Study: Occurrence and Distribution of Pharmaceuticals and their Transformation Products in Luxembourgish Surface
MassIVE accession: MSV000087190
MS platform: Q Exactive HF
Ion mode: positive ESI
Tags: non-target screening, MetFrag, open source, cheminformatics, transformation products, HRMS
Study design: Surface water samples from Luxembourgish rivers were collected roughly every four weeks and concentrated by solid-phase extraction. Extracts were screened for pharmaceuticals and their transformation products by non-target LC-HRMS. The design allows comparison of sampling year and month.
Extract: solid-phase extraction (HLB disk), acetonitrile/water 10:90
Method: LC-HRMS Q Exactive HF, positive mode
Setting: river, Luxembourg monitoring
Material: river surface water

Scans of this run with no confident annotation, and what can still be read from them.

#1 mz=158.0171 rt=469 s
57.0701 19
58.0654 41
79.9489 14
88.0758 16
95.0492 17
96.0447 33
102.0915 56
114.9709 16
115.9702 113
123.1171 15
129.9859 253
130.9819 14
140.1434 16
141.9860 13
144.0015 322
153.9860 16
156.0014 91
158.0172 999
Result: Likely metal adduct ion. Estimated probability 0.65.

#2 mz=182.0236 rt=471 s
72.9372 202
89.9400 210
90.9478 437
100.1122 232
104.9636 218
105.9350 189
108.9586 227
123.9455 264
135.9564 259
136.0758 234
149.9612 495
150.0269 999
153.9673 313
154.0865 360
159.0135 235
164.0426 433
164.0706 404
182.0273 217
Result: Probably not a sample metabolite as such: iron adduct ion, FeC4H14O4+. Estimated probability 0.89.

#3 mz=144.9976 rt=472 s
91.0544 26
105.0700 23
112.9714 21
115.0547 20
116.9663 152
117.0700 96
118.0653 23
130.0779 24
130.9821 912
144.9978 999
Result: Likely inorganic or metal-containing ion. Estimated probability 0.80.

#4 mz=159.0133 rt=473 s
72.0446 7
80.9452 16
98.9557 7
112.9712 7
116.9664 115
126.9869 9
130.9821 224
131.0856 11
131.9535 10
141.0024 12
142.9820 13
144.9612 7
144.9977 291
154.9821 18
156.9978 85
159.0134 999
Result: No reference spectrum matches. Formula: undetermined. Mass differences fit C2H4 to 130.9821, C3H6 to 116.9664.

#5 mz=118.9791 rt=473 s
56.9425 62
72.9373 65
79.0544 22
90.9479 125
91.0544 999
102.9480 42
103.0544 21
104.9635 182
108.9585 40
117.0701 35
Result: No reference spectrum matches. Formula: undetermined. Mass differences fit C2H4 to 90.9479.

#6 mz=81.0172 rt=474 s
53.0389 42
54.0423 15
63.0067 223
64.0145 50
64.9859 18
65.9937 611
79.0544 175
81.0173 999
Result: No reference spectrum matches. Formula: undetermined. Mass differences fit H2O to 63.0067.

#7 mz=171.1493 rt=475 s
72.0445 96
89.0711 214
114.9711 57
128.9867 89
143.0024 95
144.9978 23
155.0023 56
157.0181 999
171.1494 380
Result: Best ion formula, uncertain: C9H19N2O+. Much of the strong signal is not assigned to this ion.

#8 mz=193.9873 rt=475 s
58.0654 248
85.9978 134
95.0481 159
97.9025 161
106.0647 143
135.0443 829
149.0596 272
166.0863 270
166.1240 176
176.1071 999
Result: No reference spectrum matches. Formula: undetermined.

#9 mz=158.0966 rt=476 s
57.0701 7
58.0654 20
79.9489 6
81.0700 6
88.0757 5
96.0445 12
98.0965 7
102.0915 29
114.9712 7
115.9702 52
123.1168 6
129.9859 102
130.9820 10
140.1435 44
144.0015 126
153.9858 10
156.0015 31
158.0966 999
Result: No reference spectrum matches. Formula: undetermined.

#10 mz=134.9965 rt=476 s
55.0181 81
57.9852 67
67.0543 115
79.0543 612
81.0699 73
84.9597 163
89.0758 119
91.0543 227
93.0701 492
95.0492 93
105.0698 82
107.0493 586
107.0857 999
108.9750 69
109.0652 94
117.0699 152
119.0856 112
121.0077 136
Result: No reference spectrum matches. Formula: undetermined. Fragments with one fitting formula: 55.0181 C3H3O+.

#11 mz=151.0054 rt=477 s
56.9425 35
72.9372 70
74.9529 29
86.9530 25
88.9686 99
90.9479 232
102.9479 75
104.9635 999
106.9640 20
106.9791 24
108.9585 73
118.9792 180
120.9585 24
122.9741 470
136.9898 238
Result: Likely inorganic or metal-containing ion. Estimated probability 0.80.

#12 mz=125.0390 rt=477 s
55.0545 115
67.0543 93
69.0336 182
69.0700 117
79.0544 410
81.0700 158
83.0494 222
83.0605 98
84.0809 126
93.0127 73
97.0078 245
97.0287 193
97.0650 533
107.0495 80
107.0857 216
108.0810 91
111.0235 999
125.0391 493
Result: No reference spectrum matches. Formula: undetermined. Mass differences fit C2H4 to 97.0078.

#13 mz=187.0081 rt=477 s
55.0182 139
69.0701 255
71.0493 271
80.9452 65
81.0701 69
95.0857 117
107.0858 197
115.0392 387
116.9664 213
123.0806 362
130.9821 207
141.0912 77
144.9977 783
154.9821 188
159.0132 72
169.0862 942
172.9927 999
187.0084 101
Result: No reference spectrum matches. Formula: undetermined. Mass differences fit CH4O to 154.9821, C2H2O to 144.9977. Fragments with one fitting formula: 115.0392 C5H7O3+, 55.0182 C3H3O+.

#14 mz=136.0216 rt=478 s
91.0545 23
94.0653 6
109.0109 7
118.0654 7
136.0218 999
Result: Best ion formula, uncertain: C7H6NS+.

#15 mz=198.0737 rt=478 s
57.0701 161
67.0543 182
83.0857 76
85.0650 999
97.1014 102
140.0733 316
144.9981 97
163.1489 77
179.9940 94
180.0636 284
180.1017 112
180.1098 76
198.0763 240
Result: Best ion formula, uncertain: C7H13NNaO4+. Estimated probability 0.59.
Peaks: 57.0701 C4H9+; 67.0543 C5H7+; 83.0857 C6H11+; 85.0650 C5H9O+; 180.0636 C7H11NNaO3+ (loss of H2O); 198.0763 C7H13NNaO4+ (precursor)

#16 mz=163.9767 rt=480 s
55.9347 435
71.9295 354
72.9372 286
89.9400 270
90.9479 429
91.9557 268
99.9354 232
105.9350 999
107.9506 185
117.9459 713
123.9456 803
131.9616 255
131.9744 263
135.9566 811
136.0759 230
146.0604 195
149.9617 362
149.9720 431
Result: Likely inorganic or metal-containing ion. Estimated probability 0.80.

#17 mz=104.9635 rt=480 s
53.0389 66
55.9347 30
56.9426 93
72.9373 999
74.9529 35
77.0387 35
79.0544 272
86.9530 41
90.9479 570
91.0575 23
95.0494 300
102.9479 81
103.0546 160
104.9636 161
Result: Probably not a sample metabolite as such: iron adduct ion, FeCH5O2+. Estimated probability 0.97.

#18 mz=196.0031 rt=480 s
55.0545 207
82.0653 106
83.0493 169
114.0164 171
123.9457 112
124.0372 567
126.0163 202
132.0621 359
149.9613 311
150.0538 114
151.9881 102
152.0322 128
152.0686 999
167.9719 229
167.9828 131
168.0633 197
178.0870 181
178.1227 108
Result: Probably not a sample metabolite as such: iron adduct ion, FeC4H12O5+. This scan alone may not settle the call. Estimated probability 0.95.

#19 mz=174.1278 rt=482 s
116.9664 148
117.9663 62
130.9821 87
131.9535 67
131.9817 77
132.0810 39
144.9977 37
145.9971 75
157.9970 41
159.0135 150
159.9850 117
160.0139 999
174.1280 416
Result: Best ion formula, uncertain: C12H16N+. Another ion of the same compound would help confirm this. Much of the strong signal is not assigned to this ion.

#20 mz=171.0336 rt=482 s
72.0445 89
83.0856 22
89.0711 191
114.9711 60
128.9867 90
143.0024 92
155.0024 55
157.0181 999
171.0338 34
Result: Probably not a sample metabolite as such: calcium adduct ion, CaC7H10NNa+. Estimated probability 0.72.

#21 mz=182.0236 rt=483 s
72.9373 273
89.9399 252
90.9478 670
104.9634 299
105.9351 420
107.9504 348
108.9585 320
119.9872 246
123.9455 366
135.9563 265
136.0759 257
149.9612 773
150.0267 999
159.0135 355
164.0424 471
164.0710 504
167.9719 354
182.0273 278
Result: Probably not a sample metabolite as such: iron adduct ion, FeC4H14O4+. Estimated probability 0.90.

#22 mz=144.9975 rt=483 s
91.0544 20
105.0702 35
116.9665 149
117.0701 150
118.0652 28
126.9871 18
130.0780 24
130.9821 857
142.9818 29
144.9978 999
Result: Likely inorganic or metal-containing ion. Estimated probability 0.80.

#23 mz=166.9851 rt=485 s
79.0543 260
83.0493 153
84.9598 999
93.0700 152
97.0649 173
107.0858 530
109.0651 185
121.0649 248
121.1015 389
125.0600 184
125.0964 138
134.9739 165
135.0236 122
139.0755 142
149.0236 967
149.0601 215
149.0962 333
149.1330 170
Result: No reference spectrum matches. Formula: undetermined.

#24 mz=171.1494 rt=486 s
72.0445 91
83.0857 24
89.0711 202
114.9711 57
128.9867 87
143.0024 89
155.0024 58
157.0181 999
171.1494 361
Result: Best ion formula, uncertain: C9H19N2O+. Much of the strong signal is not assigned to this ion.

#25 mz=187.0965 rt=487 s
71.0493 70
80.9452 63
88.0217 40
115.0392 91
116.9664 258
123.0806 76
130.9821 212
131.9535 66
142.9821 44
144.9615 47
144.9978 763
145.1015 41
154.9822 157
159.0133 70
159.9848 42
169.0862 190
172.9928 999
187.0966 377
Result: Best ion formula, uncertain: C9H15O4+. Another ion of the same compound would help confirm this. Much of the strong signal is not assigned to this ion.
